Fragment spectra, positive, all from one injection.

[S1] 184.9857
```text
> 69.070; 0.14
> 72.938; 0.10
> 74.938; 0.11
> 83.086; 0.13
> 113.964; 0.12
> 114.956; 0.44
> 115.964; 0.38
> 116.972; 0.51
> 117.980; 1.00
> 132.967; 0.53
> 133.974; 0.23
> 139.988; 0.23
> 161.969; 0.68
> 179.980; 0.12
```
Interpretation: Reads as inorganic or metal-containing ion. Elutes at 1710 s.

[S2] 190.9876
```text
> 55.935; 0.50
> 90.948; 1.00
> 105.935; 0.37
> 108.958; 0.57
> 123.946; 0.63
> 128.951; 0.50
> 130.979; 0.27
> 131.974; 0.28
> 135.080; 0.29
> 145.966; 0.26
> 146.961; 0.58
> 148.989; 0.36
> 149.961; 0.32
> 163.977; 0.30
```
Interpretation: Reads as inorganic or metal-containing ion. Elutes at 1711 s.

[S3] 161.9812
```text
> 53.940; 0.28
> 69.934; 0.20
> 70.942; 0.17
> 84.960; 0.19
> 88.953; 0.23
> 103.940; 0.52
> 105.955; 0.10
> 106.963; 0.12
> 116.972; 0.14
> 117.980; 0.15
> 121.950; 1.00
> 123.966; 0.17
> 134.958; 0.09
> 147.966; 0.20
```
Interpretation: Reads as inorganic or metal-containing ion. Elutes at 1711 s.

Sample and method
Organism or sample type: Pavona decussata
Instrument: ThermoTM Q-ExactiveTM mass spectrometer
Preparation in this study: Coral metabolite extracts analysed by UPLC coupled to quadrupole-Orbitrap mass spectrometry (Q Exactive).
Material: coral
Study: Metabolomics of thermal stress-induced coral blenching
